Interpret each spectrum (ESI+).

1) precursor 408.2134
#1 m/z:86.0966; relInt:85; id:C5H12N+
#2 m/z:120.0809; relInt:100; id:C8H10N+
#3 m/z:130.0501; relInt:3
#4 m/z:148.0605; relInt:14; id:C5H10NO4+
#5 m/z:233.1651; relInt:66; id:C14H21N2O+
#6 m/z:261.1606; relInt:24; id:C15H21N2O2+
#7 m/z:295.1292; relInt:29; id:C14H19N2O5+
Interpretation: Likely formula C20H29N3O6 ([M+H]+, ion C20H30N3O6+). Likely class: Polypeptides. (p = 1.00). It comes off at 1.9 min.
Chance of each structure for C20H29N3O6 [M+H]+: Leu-Phe-Glu, CC(C)CC(N)C(=O)NC(Cc1ccccc1)C(=O)NC(CCC(=O)O)C(=O)O 0.28 | Ile-Phe-Glu, CCC(C)C(N)C(=O)NC(Cc1ccccc1)C(=O)NC(CCC(=O)O)C(=O)O 0.17 | not listed 0.55

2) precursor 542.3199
#1 m/z:86.0967; relInt:23; id:C5H12N+
#2 m/z:141.1022; relInt:9; id:C7H13N2O+
#3 m/z:148.0609; relInt:3
#4 m/z:169.0972; relInt:9; id:C8H13N2O2+
#5 m/z:199.1454; relInt:2
#6 m/z:199.1803; relInt:18; id:C11H23N2O+
#7 m/z:213.0860; relInt:3
#8 m/z:227.1015; relInt:2
#9 m/z:227.1752; relInt:16; id:C12H23N2O2+
#10 m/z:245.1135; relInt:100; id:C10H17N2O5+
#11 m/z:298.2132; relInt:2
#12 m/z:316.1506; relInt:18; id:C13H22N3O6+
#13 m/z:369.1853; relInt:4
Interpretation: Best ion formula, uncertain: C25H44N5O8+. (p = 0.68). It comes off at 1.9 min.

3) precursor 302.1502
#1 m/z:84.0810; relInt:4; id:C5H10N+
#2 m/z:86.0966; relInt:27; id:C5H12N+
#3 m/z:125.0711; relInt:6; id:C6H9N2O+
#4 m/z:129.1023; relInt:3; id:C6H13N2O+
#5 m/z:130.0652; relInt:2
#6 m/z:132.1020; relInt:23; id:C6H14NO2+
#7 m/z:143.1180; relInt:61; id:C7H15N2O+
#8 m/z:146.0599; relInt:4; id:C9H8NO+
#9 m/z:157.1337; relInt:8
#10 m/z:159.0917; relInt:3; id:C10H11N2+
#11 m/z:171.1129; relInt:47; id:C8H15N2O2+
#12 m/z:185.1288; relInt:3
#13 m/z:188.0707; relInt:43; id:C11H10NO2+
#14 m/z:189.1234; relInt:2
#15 m/z:203.1391; relInt:28
#16 m/z:205.0973; relInt:36; id:C11H13N2O2+ (C5H7NO lost)
#17 m/z:256.1451; relInt:4; id:C15H18N3O+ (CH2O2 lost)
#18 m/z:302.1501; relInt:100; id:C16H20N3O3+ (precursor)
Interpretation: [M+H]+ of C16H19N3O3; probably prolyltryptophan, O=C(O)C(Cc1c[nH]c2ccccc12)NC(=O)C1CCCN1 or a near isomer. Likely class: Carboxylic acids and derivatives. (p = 0.73). It comes off at 1.9 min.
Chance of each structure for C16H19N3O3 [M+H]+: prolyltryptophan, O=C(O)C(Cc1c[nH]c2ccccc12)NC(=O)C1CCCN1 0.73 | not listed 0.27

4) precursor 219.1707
#1 m/z:84.0810; relInt:4; id:C5H10N+
#2 m/z:86.0966; relInt:12; id:C5H12N+
#3 m/z:120.0809; relInt:100; id:C8H10N+ (C2H13NO3 lost)
#4 m/z:128.0582; relInt:2
#5 m/z:128.1071; relInt:23; id:C7H14NO+ (C3H9NO2 lost)
#6 m/z:129.1025; relInt:2
#7 m/z:132.1019; relInt:5; id:C6H14NO2+ (C4H9NO lost)
#8 m/z:146.0965; relInt:10
#9 m/z:156.1017; relInt:4
#10 m/z:174.0913; relInt:6
#11 m/z:174.1127; relInt:3
#12 m/z:191.1180; relInt:11
Interpretation: Best ion formula, uncertain: C10H23N2O3+. (p = 0.60). It comes off at 1.9 min.

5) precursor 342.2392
#1 m/z:86.0966; relInt:100; id:C5H12N+
#2 m/z:116.0707; relInt:72; id:C5H10NO2+
#3 m/z:195.0741; relInt:6
#4 m/z:199.1806; relInt:62; id:C11H23N2O+
#5 m/z:227.1757; relInt:24; id:C12H23N2O2+
#6 m/z:229.1548; relInt:3
#7 m/z:245.0901; relInt:3
Interpretation: [M+H]+ of C17H31N3O4; a weak lead is Ile-Ile-Pro, CCC(C)C(N)C(=O)NC(C(=O)N1CCCC1C(=O)O)C(C)CC or something close to it. Likely class: Carboxylic acids and derivatives. (p = 0.52). It comes off at 2.0 min.
Chance of each structure for C17H31N3O4 [M+H]+: Ile-Ile-Pro, CCC(C)C(N)C(=O)NC(C(=O)N1CCCC1C(=O)O)C(C)CC 0.25 | Ile-Leu-Pro, CCC(C)C(N)C(=O)NC(CC(C)C)C(=O)N1CCCC1C(=O)O 0.08 | Leu-Ile-Pro, CCC(C)C(NC(=O)C(N)CC(C)C)C(=O)N1CCCC1C(=O)O 0.05 | Leu-Leu-Pro, CC(C)CC(N)C(=O)NC(CC(C)C)C(=O)N1CCCC1C(=O)O 0.05 | not listed 0.57

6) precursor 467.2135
#1 m/z:86.0965; relInt:4; id:C5H12N+
#2 m/z:87.0556; relInt:2
#3 m/z:114.0915; relInt:3
#4 m/z:120.0809; relInt:100; id:C8H10N+
#5 m/z:136.0757; relInt:2
#6 m/z:143.1180; relInt:3
#7 m/z:159.1130; relInt:27; id:C7H15N2O2+
#8 m/z:187.1078; relInt:20; id:C8H15N2O3+
#9 m/z:215.1026; relInt:4; id:C9H15N2O4+
#10 m/z:235.1077; relInt:2
#11 m/z:253.1186; relInt:8; id:C12H17N2O4+
#12 m/z:281.1133; relInt:26; id:C13H17N2O5+
Interpretation: Likely formula C21H30N4O8 ([M+H]+, ion C21H31N4O8+). A better scan would help confirm this. (p = 0.78). It comes off at 2.0 min.

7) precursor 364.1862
#1 m/z:84.0445; relInt:3
#2 m/z:86.0965; relInt:3
#3 m/z:116.0706; relInt:4; id:C5H10NO2+
#4 m/z:120.0809; relInt:18; id:C8H10N+
#5 m/z:127.0866; relInt:4; id:C6H11N2O+
#6 m/z:138.0525; relInt:3
#7 m/z:153.1025; relInt:9; id:C8H13N2O+
#8 m/z:155.0817; relInt:5; id:C7H11N2O2+
#9 m/z:166.0864; relInt:14; id:C9H12NO2+
#10 m/z:171.1129; relInt:46; id:C8H15N2O2+
#11 m/z:181.0972; relInt:3
#12 m/z:199.1078; relInt:32; id:C9H15N2O3+
#13 m/z:217.1165; relInt:4
#14 m/z:221.1286; relInt:4
#15 m/z:263.1393; relInt:100; id:C14H19N2O3+
#16 m/z:267.1682; relInt:5
#17 m/z:346.1767; relInt:3
#18 m/z:364.1866; relInt:31; id:C18H26N3O5+ (precursor)
Interpretation: [M+H]+ of C18H25N3O5; probably Thr-Pro-Phe, CC(O)C(N)C(=O)N1CCCC1C(=O)NC(Cc1ccccc1)C(=O)O or a near isomer. Likely class: Polypeptides. (p = 0.76). It comes off at 2.0 min.
Chance of each structure for C18H25N3O5 [M+H]+: Thr-Pro-Phe, CC(O)C(N)C(=O)N1CCCC1C(=O)NC(Cc1ccccc1)C(=O)O 0.76 | not listed 0.24

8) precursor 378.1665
#1 m/z:86.0966; relInt:7; id:C5H12N+
#2 m/z:88.0395; relInt:11; id:C3H6NO2+
#3 m/z:116.0708; relInt:9; id:C5H10NO2+
#4 m/z:120.0808; relInt:41; id:C8H10N+
#5 m/z:125.0710; relInt:14; id:C6H9N2O+
#6 m/z:166.0864; relInt:20; id:C9H12NO2+
#7 m/z:167.0815; relInt:17; id:C8H11N2O2+
#8 m/z:171.0765; relInt:6; id:C7H11N2O3+
#9 m/z:185.0921; relInt:100; id:C8H13N2O3+
#10 m/z:196.0603; relInt:12; id:C9H10NO4+
#11 m/z:201.1233; relInt:19; id:C9H17N2O3+
#12 m/z:213.0871; relInt:41; id:C9H13N2O4+
#13 m/z:227.1183; relInt:5; id:C14H15N2O+
#14 m/z:263.1392; relInt:60; id:C14H19N2O3+
#15 m/z:301.1183; relInt:24; id:C16H17N2O4+ (C2H7NO2 lost)
#16 m/z:343.1292; relInt:18; id:C18H19N2O5+ (H2O + NH3 lost)
#17 m/z:360.1548; relInt:7; id:C18H22N3O5+ (H2O lost)
#18 m/z:378.1667; relInt:21; id:C18H24N3O6+ (precursor)
Interpretation: [M+H]+ of C18H23N3O6; a weak lead is Asp-Pro-Phe, NC(CC(=O)O)C(=O)N1CCCC1C(=O)NC(Cc1ccccc1)C(=O)O or something close to it. Likely class: Polypeptides. (p = 0.54). It comes off at 2.0 min.
Chance of each structure for C18H23N3O6 [M+H]+: Asp-Pro-Phe, NC(CC(=O)O)C(=O)N1CCCC1C(=O)NC(Cc1ccccc1)C(=O)O 0.54 | not listed 0.46

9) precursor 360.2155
#1 m/z:84.0446; relInt:10; id:C4H6NO+
#2 m/z:86.0966; relInt:52; id:C5H12N+
#3 m/z:102.0551; relInt:25; id:C4H8NO2+
#4 m/z:116.0706; relInt:6; id:C5H10NO2+
#5 m/z:132.1019; relInt:22; id:C6H14NO2+
#6 m/z:156.1022; relInt:4
#7 m/z:172.1155; relInt:3
#8 m/z:183.1129; relInt:11; id:C9H15N2O2+
#9 m/z:183.1481; relInt:3
#10 m/z:197.1286; relInt:25; id:C10H17N2O2+
#11 m/z:201.1234; relInt:100; id:C9H17N2O3+
#12 m/z:215.1393; relInt:11; id:C10H19N2O3+
#13 m/z:217.1369; relInt:3
#14 m/z:229.1185; relInt:76; id:C10H17N2O4+
#15 m/z:243.1341; relInt:43; id:C11H19N2O4+
#16 m/z:247.1106; relInt:12
#17 m/z:247.1298; relInt:12; id:C10H19N2O5+
#18 m/z:261.1448; relInt:6; id:C11H21N2O5+ (C5H9NO lost)
Interpretation: [M+H]+ of C16H29N3O6; a weak lead is Leu-Glu-Val, CC(C)CC(N)C(=O)NC(CCC(=O)O)C(=O)NC(C(=O)O)C(C)C or something close to it. (p = 0.50). It comes off at 2.0 min.

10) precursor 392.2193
#1 m/z:84.0445; relInt:3
#2 m/z:86.0966; relInt:19; id:C5H12N+
#3 m/z:98.0602; relInt:3
#4 m/z:116.0707; relInt:22; id:C5H10NO2+
#5 m/z:120.0809; relInt:18; id:C8H10N+
#6 m/z:136.0758; relInt:14; id:C8H10NO+
#7 m/z:166.0864; relInt:18; id:C9H12NO2+
#8 m/z:181.0972; relInt:14; id:C9H13N2O2+
#9 m/z:182.0815; relInt:4; id:C9H12NO3+
#10 m/z:183.1496; relInt:11; id:C10H19N2O+
#11 m/z:209.0923; relInt:10; id:C10H13N2O3+
#12 m/z:211.1442; relInt:11; id:C11H19N2O2+
#13 m/z:231.1133; relInt:3
#14 m/z:245.1123; relInt:6
#15 m/z:249.1235; relInt:3
#16 m/z:249.1602; relInt:6; id:C14H21N2O2+
#17 m/z:279.1342; relInt:100; id:C14H19N2O4+
#18 m/z:392.2197; relInt:15; id:C20H30N3O5+ (precursor)
Interpretation: [M+H]+ of C20H29N3O5; a weak lead is Ile-Pro-Tyr, CCC(C)C(N)C(=O)N1CCCC1C(=O)NC(Cc1ccc(O)cc1)C(=O)O or something close to it. (p = 0.51). It comes off at 2.0 min.

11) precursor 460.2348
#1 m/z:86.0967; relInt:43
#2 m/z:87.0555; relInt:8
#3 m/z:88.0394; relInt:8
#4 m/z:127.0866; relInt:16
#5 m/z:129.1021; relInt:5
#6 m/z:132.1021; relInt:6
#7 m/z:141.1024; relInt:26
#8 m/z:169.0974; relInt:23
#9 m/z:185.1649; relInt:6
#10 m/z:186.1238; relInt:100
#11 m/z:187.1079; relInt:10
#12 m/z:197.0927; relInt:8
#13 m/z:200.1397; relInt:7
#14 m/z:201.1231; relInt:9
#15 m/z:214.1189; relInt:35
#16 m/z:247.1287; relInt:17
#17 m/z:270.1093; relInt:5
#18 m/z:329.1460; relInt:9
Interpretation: Low-mass fragments fit 169.0974 C8H13N2O2+, 141.1024 C7H13N2O+, 132.1021 C6H14NO2+, 127.0866 C6H11N2O+, 88.0394 C3H6NO2+, 87.0555 C3H7N2O+, 86.0967 C5H12N+. Possible markers: 86.0967 (leucine or isoleucine immonium). It comes off at 2.0 min.

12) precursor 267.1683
#1 m/z:84.0445; relInt:2; id:C4H6NO+
#2 m/z:84.0809; relInt:8; id:C5H10N+
#3 m/z:86.0966; relInt:8; id:C5H12N+
#4 m/z:110.0713; relInt:2
#5 m/z:120.0809; relInt:18; id:C8H10N+
#6 m/z:128.9063; relInt:2
#7 m/z:129.1023; relInt:6; id:C6H13N2O+
#8 m/z:154.0839; relInt:22; id:C6H13NNaO2+
#9 m/z:175.1193; relInt:2
#10 m/z:180.1021; relInt:14; id:C10H14NO2+ (C2H10NNaO lost)
#11 m/z:207.1124; relInt:3
#12 m/z:267.1682; relInt:100; id:C12H24N2NaO3+ (precursor)
Interpretation: Likely formula C12H24N2O3 ([M+Na]+, ion C12H24N2NaO3+). Likely class: Carboxylic acids and derivatives. (p = 0.71). It comes off at 2.0 min.
Chance of each structure for C12H24N2O3 [M+Na]+: Leucylleucine, CC(C)CC(N)C(=O)NC(CC(C)C)C(=O)O 0.14 | H-Ile-Leu-OH, CCC(C)C(N)C(=O)NC(CC(C)C)C(=O)O 0.10 | Isoleucylisoleucine, CCC(C)C(N)C(=O)NC(C(=O)O)C(C)CC 0.06 | H-Leu-Ile-OH, CCC(C)C(NC(=O)C(N)CC(C)C)C(=O)O 0.03 | not listed 0.67

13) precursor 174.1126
#1 m/z:86.0965; relInt:100; id:C5H12N+ (C3H4O3 lost)
#2 m/z:128.1070; relInt:26; id:C7H14NO+ (CH2O2 lost)
#3 m/z:132.1019; relInt:31; id:C6H14NO2+ (C2H2O lost)
Interpretation: [M+H]+ of C8H15NO3; a weak lead is N-acetyl-l-leucine, CC(=O)NC(CC(C)C)C(=O)O or something close to it. Likely class: Carboxylic acids and derivatives. (p = 0.63). It comes off at 2.0 min.
Chance of each structure for C8H15NO3 [M+H]+: N-acetyl-l-leucine, CC(=O)NC(CC(C)C)C(=O)O 0.63 | N-Acetyl-allo-isoleucine, CCC(C)C(NC(C)=O)C(=O)O 0.06 | N-acetyl-d-norleucine, CCCCC(NC(C)=O)C(=O)O 0.06 | not listed 0.25

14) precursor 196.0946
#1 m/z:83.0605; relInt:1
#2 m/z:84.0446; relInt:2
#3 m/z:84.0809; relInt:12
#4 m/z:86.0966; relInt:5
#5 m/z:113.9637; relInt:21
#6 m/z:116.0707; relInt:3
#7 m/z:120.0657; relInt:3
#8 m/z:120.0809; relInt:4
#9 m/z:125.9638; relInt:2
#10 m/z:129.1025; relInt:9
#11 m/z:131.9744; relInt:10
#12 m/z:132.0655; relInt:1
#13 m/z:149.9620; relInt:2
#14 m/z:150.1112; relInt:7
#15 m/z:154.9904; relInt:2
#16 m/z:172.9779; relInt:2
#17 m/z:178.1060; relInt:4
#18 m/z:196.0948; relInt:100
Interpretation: Likely formula C8H15NO3 ([M+Na]+, ion C8H15NNaO3+). It comes off at 2.0 min.

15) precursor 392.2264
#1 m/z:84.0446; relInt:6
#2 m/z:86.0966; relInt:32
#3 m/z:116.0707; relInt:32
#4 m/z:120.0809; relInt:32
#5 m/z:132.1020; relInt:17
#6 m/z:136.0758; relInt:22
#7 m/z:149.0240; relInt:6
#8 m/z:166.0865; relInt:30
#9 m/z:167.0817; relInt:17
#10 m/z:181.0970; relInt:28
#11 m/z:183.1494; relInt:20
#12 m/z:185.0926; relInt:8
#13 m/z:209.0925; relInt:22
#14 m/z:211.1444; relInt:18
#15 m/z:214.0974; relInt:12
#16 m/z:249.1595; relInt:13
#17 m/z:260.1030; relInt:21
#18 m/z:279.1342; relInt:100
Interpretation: Low-mass fragments fit 167.0817 C8H11N2O2+, 136.0758 C8H10NO+, 132.1020 C6H14NO2+, 120.0809 C8H10N+, 116.0707 C5H10NO2+, 86.0966 C5H12N+, 84.0446 C4H6NO+. Possible markers: 136.0758 (tyrosine immonium), 120.0809 (phenylalanine immonium), 86.0966 (leucine or isoleucine immonium). It comes off at 2.0 min.

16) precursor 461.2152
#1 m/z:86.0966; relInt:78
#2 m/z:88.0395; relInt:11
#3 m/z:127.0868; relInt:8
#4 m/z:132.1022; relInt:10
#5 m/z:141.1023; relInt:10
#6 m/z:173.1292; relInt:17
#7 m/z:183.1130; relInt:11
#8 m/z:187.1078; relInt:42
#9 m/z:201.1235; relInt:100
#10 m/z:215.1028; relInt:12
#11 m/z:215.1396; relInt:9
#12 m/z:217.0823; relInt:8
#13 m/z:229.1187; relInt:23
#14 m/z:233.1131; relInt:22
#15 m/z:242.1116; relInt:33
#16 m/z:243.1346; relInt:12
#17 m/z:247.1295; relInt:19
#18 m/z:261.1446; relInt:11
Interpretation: Ranked ion formulas (unconfirmed): C21H29N6O6+ (score 0.52, explains 100%). The first would be C21H28N6O6 as [M+H]+. Assuming C21H29N6O6+: main product ions: 261.1446 C11H21N2O5+, 233.1131 C9H17N2O5+, 229.1187 C10H17N2O4+, 217.0823 C8H13N2O5+, 215.1396 C10H19N2O3+, 215.1028 C9H15N2O4+, 201.1235 C9H17N2O3+, 187.1078 C8H15N2O3+, 183.1130 C9H15N2O2+, 173.1292 C8H17N2O2+, 141.1023 C7H13N2O+, 132.1022 C6H14NO2+, 127.0868 C6H11N2O+, 88.0395 C3H6NO2+, 86.0966 C5H12N+. It comes off at 2.0 min.

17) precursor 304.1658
#1 m/z:84.0809; relInt:3
#2 m/z:86.0966; relInt:6; id:C5H12N+
#3 m/z:116.0705; relInt:3
#4 m/z:120.0806; relInt:3
#5 m/z:127.0868; relInt:5; id:C6H11N2O+
#6 m/z:129.1022; relInt:3
#7 m/z:130.0651; relInt:5; id:C9H8N+
#8 m/z:132.0809; relInt:7; id:C9H10N+
#9 m/z:144.0809; relInt:11; id:C10H10N+
#10 m/z:146.0602; relInt:10; id:C9H8NO+
#11 m/z:159.0919; relInt:25; id:C10H11N2+
#12 m/z:170.0601; relInt:6; id:C11H8NO+
#13 m/z:188.0708; relInt:100; id:C11H10NO2+
#14 m/z:205.0974; relInt:66; id:C11H13N2O2+ (C5H9NO lost)
#15 m/z:287.1393; relInt:14; id:C16H19N2O3+ (NH3 lost)
#16 m/z:304.1661; relInt:18; id:C16H22N3O3+ (precursor)
Interpretation: [M+H]+ of C16H21N3O3; a weak lead is Val-trp, CC(C)C(N)C(=O)NC(Cc1c[nH]c2ccccc12)C(=O)O or something close to it. Likely class: Carboxylic acids and derivatives. (p = 0.63). It comes off at 2.1 min.
Chance of each structure for C16H21N3O3 [M+H]+: Val-trp, CC(C)C(N)C(=O)NC(Cc1c[nH]c2ccccc12)C(=O)O 0.63 | 2-(2-aminopentanoylamino)-3-(1H-indol-3-yl)propanoic acid, CCCC(N)C(=O)NC(Cc1c[nH]c2ccccc12)C(=O)O 0.05 | NCCCCC(=O)NC(Cc1c[nH]c2ccccc12)C(=O)O (in silico) 0.03 | not listed 0.29

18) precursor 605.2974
#1 m/z:84.0446; relInt:7; id:C4H6NO+
#2 m/z:84.0810; relInt:27; id:C5H10N+
#3 m/z:86.0966; relInt:100; id:C5H12N+
#4 m/z:102.0552; relInt:13; id:C4H8NO2+
#5 m/z:119.0935; relInt:3
#6 m/z:129.1024; relInt:34; id:C6H13N2O+
#7 m/z:130.0863; relInt:16; id:C6H12NO2+
#8 m/z:147.1130; relInt:12; id:C6H15N2O2+
#9 m/z:186.1241; relInt:11; id:C8H16N3O2+
#10 m/z:187.1079; relInt:5; id:C8H15N2O3+
#11 m/z:204.1344; relInt:50; id:C8H18N3O3+
#12 m/z:245.1317; relInt:5
#13 m/z:273.1266; relInt:16
#14 m/z:315.1660; relInt:16
#15 m/z:329.1827; relInt:4
#16 m/z:333.1770; relInt:7; id:C13H25N4O6+
#17 m/z:346.1632; relInt:7
#18 m/z:605.2973; relInt:94; id:C25H45N6O9S+ (precursor)
Interpretation: Likely formula C25H44N6O9S ([M+H]+, ion C25H45N6O9S+). Likely class: Polypeptides. (p = 0.81). It comes off at 2.1 min.

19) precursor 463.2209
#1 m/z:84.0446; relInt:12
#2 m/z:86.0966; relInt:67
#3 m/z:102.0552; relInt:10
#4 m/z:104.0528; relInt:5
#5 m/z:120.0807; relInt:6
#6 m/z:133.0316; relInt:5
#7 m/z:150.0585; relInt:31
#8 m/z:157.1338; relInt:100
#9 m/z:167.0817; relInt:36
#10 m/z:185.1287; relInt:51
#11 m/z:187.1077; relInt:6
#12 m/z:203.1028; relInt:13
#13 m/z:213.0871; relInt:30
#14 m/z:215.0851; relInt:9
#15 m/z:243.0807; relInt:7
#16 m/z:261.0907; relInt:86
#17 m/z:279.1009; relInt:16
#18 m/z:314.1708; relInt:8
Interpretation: Low-mass fragments fit 167.0817 C8H11N2O2+, 157.1338 C8H17N2O+, 120.0807 C8H10N+, 102.0552 C4H8NO2+, 86.0966 C5H12N+, 84.0446 C4H6NO+. Possible markers: 86.0966 (leucine or isoleucine immonium). It comes off at 2.1 min.

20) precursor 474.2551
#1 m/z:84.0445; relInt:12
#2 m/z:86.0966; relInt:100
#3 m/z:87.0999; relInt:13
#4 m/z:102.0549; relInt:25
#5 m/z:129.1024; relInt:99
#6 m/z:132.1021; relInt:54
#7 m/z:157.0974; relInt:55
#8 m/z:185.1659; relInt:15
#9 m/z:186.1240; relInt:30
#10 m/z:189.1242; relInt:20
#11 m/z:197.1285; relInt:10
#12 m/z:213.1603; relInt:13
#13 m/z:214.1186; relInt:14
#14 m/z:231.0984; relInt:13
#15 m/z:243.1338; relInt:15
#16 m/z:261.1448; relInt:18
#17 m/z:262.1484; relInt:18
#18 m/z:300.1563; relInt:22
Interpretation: Low-mass fragments fit 157.0974 C7H13N2O2+, 132.1021 C6H14NO2+, 129.1024 C6H13N2O+, 102.0549 C4H8NO2+, 86.0966 C5H12N+, 84.0445 C4H6NO+. Possible markers: 86.0966 (leucine or isoleucine immonium). It comes off at 2.1 min.

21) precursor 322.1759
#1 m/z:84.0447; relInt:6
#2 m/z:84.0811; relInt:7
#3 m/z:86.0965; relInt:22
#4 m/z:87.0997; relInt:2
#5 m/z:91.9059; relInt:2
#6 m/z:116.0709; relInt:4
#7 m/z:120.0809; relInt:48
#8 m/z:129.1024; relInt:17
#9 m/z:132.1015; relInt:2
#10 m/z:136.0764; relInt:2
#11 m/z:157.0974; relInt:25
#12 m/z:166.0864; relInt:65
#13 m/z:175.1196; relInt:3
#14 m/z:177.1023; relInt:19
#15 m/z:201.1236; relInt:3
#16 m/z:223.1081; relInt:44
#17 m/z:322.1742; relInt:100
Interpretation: Ranked ion formulas (unconfirmed): C16H24N3O4+ (score 0.69, explains 92%). The first would be C16H23N3O4 as [M+H]+. Assuming C16H24N3O4+: assigned ions: 223.1081 C11H15N2O3+, 201.1236 C9H17N2O3+, 177.1023 C10H13N2O+, 166.0864 C9H12NO2+, 157.0974 C7H13N2O2+, 129.1024 C6H13N2O+, 120.0809 C8H10N+, 116.0709 C5H10NO2+, 86.0965 C5H12N+, 84.0811 C5H10N+, 84.0447 C4H6NO+. It comes off at 2.1 min.

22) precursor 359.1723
#1 m/z:84.0811; relInt:4; id:C5H10N+
#2 m/z:86.0966; relInt:28; id:C5H12N+
#3 m/z:127.0867; relInt:100; id:C6H11N2O+
#4 m/z:129.1025; relInt:8; id:C6H13N2O+
#5 m/z:132.1021; relInt:8; id:C6H14NO2+
#6 m/z:140.0683; relInt:19
#7 m/z:143.1181; relInt:5; id:C7H15N2O+
#8 m/z:155.0816; relInt:55; id:C7H11N2O2+
#9 m/z:159.0919; relInt:10; id:C10H11N2+
#10 m/z:171.1129; relInt:5; id:C8H15N2O2+
#11 m/z:188.0708; relInt:15; id:C11H10NO2+
#12 m/z:189.1236; relInt:6; id:C8H17N2O3+
#13 m/z:200.1392; relInt:13; id:C9H18N3O2+
#14 m/z:205.0972; relInt:8; id:C11H13N2O2+
#15 m/z:228.1344; relInt:5; id:C10H18N3O3+
#16 m/z:302.1499; relInt:14; id:C16H20N3O3+ (C2H3NO lost)
#17 m/z:342.1462; relInt:4
#18 m/z:359.1705; relInt:15; id:C18H23N4O4+ (precursor)
Interpretation: [M+H]+ of C18H22N4O4; probably NCC(=O)N1CCCC1C(=O)NC(Cc1c[nH]c2ccccc12)C(=O)O or a near isomer. Likely class: Carboxylic acids and derivatives. (p = 0.75). It comes off at 2.1 min.
Chance of each structure for C18H22N4O4 [M+H]+: NCC(=O)N1CCCC1C(=O)NC(Cc1c[nH]c2ccccc12)C(=O)O 0.75 | not listed 0.25

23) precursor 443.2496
#1 m/z:84.0808; relInt:3
#2 m/z:86.0966; relInt:16; id:C5H12N+
#3 m/z:120.0810; relInt:11; id:C8H10N+
#4 m/z:129.1024; relInt:4
#5 m/z:141.1016; relInt:4
#6 m/z:169.1339; relInt:8; id:C9H17N2O+
#7 m/z:185.0929; relInt:7; id:C8H13N2O3+
#8 m/z:187.1078; relInt:4; id:C8H15N2O3+
#9 m/z:197.1293; relInt:4; id:C10H17N2O2+
#10 m/z:201.1235; relInt:21; id:C9H17N2O3+
#11 m/z:213.0873; relInt:14; id:C9H13N2O4+
#12 m/z:215.1395; relInt:100; id:C10H19N2O3+
#13 m/z:229.1548; relInt:33; id:C11H21N2O3+
#14 m/z:231.1337; relInt:4; id:C10H19N2O4+
#15 m/z:234.1247; relInt:5; id:C12H16N3O2+
#16 m/z:312.1543; relInt:5; id:C14H22N3O5+
#17 m/z:344.1792; relInt:13
#18 m/z:443.2501; relInt:6; id:C20H35N4O7+ (precursor)
Interpretation: Likely formula C20H34N4O7 ([M+H]+, ion C20H35N4O7+). (p = 0.83). It comes off at 2.1 min.

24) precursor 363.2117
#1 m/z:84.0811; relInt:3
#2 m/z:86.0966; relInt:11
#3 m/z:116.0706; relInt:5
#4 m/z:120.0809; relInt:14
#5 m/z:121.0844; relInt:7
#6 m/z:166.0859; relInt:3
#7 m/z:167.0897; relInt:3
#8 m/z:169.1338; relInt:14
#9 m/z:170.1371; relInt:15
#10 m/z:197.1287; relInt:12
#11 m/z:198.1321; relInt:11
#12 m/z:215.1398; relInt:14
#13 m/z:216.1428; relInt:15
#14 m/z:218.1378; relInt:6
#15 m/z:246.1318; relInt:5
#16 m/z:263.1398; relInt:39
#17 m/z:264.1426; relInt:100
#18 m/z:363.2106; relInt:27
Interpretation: Low-mass fragments fit 169.1338 C9H17N2O+, 120.0809 C8H10N+, 116.0706 C5H10NO2+, 86.0966 C5H12N+. It comes off at 2.3 min.

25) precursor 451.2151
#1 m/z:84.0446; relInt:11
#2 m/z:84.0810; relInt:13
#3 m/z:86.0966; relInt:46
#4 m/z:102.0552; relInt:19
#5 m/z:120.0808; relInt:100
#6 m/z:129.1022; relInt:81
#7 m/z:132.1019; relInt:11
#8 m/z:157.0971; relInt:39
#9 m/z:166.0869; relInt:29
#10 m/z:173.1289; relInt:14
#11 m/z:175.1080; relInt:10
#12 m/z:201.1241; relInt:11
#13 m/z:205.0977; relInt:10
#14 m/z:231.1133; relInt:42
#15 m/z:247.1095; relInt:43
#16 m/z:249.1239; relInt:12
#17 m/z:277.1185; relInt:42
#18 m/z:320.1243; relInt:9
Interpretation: Low-mass fragments fit 173.1289 C8H17N2O2+, 166.0869 C9H12NO2+, 157.0971 C7H13N2O2+, 132.1019 C6H14NO2+, 129.1022 C6H13N2O+, 120.0808 C8H10N+, 102.0552 C4H8NO2+, 86.0966 C5H12N+, 84.0810 C5H10N+, 84.0446 C4H6NO+. Possible markers: 120.0808 (phenylalanine immonium), 86.0966 (leucine or isoleucine immonium). It comes off at 2.3 min.

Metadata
Source: Bacillus subtilis
MS platform: Q Exactive
Dataset: Bacillus-Fungus interaction IV
MassIVE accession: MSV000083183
